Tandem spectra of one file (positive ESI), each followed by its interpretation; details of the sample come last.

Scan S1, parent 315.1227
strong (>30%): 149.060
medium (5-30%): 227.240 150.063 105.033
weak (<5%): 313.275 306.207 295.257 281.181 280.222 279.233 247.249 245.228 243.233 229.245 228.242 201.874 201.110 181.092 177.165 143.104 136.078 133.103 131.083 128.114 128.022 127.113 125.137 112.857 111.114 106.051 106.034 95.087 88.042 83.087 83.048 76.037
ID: Ion C18H19O5+, likely [M+H]+ of C18H18O5; structure open. A better scan would help confirm this. Confidence 0.82. RT 419 s.
Peak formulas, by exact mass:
- 105.033 C7H5O+
- 149.060 C9H9O2+
Candidates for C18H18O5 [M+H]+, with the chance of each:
- Diethylene glycol dibenzoate, O=C(OCCOCCOC(=O)c1ccccc1)c1ccccc1, p=28%
- something else, p=72%

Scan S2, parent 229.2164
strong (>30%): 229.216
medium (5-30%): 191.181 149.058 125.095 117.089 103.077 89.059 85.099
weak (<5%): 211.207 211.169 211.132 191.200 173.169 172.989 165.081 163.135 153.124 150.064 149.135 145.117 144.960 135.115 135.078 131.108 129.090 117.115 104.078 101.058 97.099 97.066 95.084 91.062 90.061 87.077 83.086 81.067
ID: Composition C14H29O2+; not identified further. RT 424 s.

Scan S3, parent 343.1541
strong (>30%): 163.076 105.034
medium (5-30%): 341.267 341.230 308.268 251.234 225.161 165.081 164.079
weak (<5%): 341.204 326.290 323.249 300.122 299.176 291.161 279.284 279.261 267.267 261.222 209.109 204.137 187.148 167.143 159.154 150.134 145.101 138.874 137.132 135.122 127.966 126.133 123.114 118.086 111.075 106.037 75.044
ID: [M+H]+ of C20H22O5; best candidate, uncertain: Di(propylene glycol) dibenzoate, CC(COCC(C)OC(=O)c1ccccc1)OC(=O)c1ccccc1. Likely class: Benzene and substituted derivatives. Confidence 0.54. RT 426 s.
Peak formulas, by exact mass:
- 105.034 C7H5O+
- 137.132 C10H17+
- 163.076 C10H11O2+
Candidates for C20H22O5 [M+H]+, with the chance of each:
- Di(propylene glycol) dibenzoate, CC(COCC(C)OC(=O)c1ccccc1)OC(=O)c1ccccc1, p=54%
- 3-(3-benzoyloxypropoxy)propyl benzoate, O=C(OCCCOCCCOC(=O)c1ccccc1)c1ccccc1, p=9%
- 2-(2-benzoyloxypropoxy)propyl benzoate, CC(COC(=O)c1ccccc1)OCC(C)OC(=O)c1ccccc1, p=8%
- something else, p=29%

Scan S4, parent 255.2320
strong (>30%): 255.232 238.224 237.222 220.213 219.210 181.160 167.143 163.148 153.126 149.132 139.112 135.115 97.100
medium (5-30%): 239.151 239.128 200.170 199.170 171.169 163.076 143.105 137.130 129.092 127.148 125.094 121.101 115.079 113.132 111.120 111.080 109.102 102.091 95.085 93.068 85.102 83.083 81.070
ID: Composition C16H31O2+; not identified further. RT 434 s.

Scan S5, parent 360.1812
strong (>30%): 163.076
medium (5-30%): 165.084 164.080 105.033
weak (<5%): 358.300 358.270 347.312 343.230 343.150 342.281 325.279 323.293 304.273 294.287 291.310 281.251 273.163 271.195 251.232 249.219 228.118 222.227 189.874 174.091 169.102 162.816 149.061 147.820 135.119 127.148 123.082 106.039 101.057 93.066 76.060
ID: [M+NH4]+ of C20H22O5; best candidate, uncertain: Di(propylene glycol) dibenzoate, CC(COCC(C)OC(=O)c1ccccc1)OC(=O)c1ccccc1. Likely class: Benzene and substituted derivatives. A better scan would help confirm this. Confidence 0.56. RT 435 s.
Peak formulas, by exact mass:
- 105.033 C7H5O+
- 163.076 C10H11O2+
Candidates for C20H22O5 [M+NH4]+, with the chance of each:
- Di(propylene glycol) dibenzoate, CC(COCC(C)OC(=O)c1ccccc1)OC(=O)c1ccccc1, p=56%
- 2-(2-benzoyloxypropoxy)propyl benzoate, CC(COC(=O)c1ccccc1)OCC(C)OC(=O)c1ccccc1, p=10%
- 2-(1-benzoyloxypropan-2-yloxy)propyl benzoate, CC(COC(=O)c1ccccc1)OC(C)COC(=O)c1ccccc1, p=5%
- 3-(3-benzoyloxypropoxy)propyl benzoate, O=C(OCCCOCCCOC(=O)c1ccccc1)c1ccccc1, p=4%
- something else, p=25%

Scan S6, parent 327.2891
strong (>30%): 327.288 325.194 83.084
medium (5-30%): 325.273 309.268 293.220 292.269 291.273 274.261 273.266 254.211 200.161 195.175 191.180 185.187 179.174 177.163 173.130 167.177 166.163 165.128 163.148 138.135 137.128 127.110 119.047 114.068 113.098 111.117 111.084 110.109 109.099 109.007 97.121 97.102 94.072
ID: Tentative composition C20H39O3+. Some main peaks are unassigned, so the spectrum may be mixed. RT 435 s.

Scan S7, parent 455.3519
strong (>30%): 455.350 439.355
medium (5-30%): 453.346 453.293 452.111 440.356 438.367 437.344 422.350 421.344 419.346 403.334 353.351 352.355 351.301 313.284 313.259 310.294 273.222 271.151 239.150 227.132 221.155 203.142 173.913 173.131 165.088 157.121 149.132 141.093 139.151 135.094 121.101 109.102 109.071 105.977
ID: Composition C30H47O3+; not identified further. RT 443 s.

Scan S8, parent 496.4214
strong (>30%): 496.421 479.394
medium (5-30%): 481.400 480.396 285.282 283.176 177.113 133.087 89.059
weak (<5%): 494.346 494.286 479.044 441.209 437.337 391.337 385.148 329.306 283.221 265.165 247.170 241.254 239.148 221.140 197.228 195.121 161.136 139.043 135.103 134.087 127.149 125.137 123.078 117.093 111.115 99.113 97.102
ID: Tentatively 3,6,9,12,15,18-Hexaoxadotriacontan-1-ol, CCCCCCCCCCCCCCOCCOCCOCCOCCOCCOCCO or a related isomer (C26H54O7, [M+NH4]+). Likely class: Organooxygen compounds. Confidence 0.52. RT 447 s.
Peak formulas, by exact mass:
- 283.176 C12H27O7+
- 479.394 C26H55O7+ (NH3 lost)
- 496.421 C26H58NO7+ (precursor)
Candidates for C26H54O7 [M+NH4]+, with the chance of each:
- 3,6,9,12,15,18-Hexaoxadotriacontan-1-ol, CCCCCCCCCCCCCCOCCOCCOCCOCCOCCOCCO, p=38%
- something else, p=62%

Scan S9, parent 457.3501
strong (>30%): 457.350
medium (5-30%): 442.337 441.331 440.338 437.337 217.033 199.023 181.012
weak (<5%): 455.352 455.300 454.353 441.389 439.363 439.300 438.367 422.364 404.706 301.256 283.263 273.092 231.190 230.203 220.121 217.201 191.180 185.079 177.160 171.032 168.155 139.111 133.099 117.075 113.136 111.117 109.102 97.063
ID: By mass alone: 111.117 C8H15+, 109.102 C8H13+. Formula: undetermined. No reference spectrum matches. RT 450 s.

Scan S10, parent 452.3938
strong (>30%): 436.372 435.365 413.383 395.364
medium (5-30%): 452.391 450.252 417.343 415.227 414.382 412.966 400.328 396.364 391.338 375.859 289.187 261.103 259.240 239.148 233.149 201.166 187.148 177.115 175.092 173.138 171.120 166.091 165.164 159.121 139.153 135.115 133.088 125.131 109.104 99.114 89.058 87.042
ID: Tentative composition C24H54NO6+. A better scan would help confirm this. RT 450 s.

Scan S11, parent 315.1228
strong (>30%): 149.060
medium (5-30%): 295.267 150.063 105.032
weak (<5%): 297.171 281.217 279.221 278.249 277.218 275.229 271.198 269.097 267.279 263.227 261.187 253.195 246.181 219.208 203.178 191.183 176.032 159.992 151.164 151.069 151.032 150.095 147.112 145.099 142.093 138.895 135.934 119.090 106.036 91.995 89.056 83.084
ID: [M+H]+ of C18H18O5; best candidate, uncertain: Diethylene glycol dibenzoate, O=C(OCCOCCOC(=O)c1ccccc1)c1ccccc1. A better scan would help confirm this. Confidence 0.50. RT 450 s.
Peak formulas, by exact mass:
- 149.060 C9H9O2+
Candidates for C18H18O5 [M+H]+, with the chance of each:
- Diethylene glycol dibenzoate, O=C(OCCOCCOC(=O)c1ccccc1)c1ccccc1, p=50%
- something else, p=50%

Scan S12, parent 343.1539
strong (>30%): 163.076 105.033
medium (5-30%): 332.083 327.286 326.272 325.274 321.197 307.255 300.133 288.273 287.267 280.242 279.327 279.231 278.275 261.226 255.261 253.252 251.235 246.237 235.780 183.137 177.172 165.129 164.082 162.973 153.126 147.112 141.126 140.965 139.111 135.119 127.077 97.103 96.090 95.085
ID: [M+H]+ of C20H22O5; probably Di(propylene glycol) dibenzoate, CC(COCC(C)OC(=O)c1ccccc1)OC(=O)c1ccccc1 or a near isomer. Confidence 0.74. RT 456 s.
Peak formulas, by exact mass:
- 95.085 C7H11+
- 105.033 C7H5O+
- 139.111 C9H15O+
- 163.076 C10H11O2+
Candidates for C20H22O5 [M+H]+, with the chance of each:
- Di(propylene glycol) dibenzoate, CC(COCC(C)OC(=O)c1ccccc1)OC(=O)c1ccccc1, p=43%
- 2-(2-benzoyloxypropoxy)propyl benzoate, CC(COC(=O)c1ccccc1)OCC(C)OC(=O)c1ccccc1, p=20%
- 3-(3-benzoyloxypropoxy)propyl benzoate, O=C(OCCCOCCCOC(=O)c1ccccc1)c1ccccc1, p=10%
- something else, p=27%

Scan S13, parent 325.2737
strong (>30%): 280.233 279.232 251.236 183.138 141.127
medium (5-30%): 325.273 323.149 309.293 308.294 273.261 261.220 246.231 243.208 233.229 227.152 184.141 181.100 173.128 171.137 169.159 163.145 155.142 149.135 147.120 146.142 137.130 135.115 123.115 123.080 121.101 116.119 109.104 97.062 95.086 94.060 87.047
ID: Tentative composition C20H37O3+. Confidence 0.79. RT 458 s.
Peak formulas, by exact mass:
- 95.086 C7H11+
- 121.101 C9H13+
- 123.080 C8H11O+
- 141.127 C9H17O+
- 169.159 C11H21O+
- 171.137 C10H19O2+
- 183.138 C11H19O2+
- 251.236 C17H31O+ (C3H6O2 lost)
- 261.220 C18H29O+ (C2H8O2 lost)
- 279.232 C18H31O2+ (C2H6O lost)
- 325.273 C20H37O3+ (precursor)

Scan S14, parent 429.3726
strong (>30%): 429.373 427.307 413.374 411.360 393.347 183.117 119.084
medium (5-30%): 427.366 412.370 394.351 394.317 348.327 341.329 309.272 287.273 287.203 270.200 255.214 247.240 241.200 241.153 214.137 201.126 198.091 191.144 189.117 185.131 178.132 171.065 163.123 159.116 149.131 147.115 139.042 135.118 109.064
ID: Tentative composition C29H49O2+. RT 458 s.

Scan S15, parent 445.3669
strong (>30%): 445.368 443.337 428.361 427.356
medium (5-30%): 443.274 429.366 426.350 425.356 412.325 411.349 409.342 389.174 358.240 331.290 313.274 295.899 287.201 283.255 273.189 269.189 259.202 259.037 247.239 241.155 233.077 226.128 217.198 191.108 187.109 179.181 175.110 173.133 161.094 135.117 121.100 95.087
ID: Tentative composition C29H49O3+. RT 459 s.

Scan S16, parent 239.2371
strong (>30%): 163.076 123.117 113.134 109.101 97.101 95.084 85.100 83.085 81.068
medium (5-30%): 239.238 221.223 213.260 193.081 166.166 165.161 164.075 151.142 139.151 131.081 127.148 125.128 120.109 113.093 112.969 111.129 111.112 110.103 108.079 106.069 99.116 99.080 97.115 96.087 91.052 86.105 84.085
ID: Composition C16H31O+; not identified further. A better scan would help confirm this. Some main peaks are unassigned, so the spectrum may be mixed. RT 463 s.

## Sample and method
Species: Homo sapiens
MS platform: maXis
Preparation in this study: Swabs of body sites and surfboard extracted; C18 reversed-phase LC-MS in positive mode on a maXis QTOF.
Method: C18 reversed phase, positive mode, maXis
Material: skin swab: Hand
Data set: Surferbiome Ireland
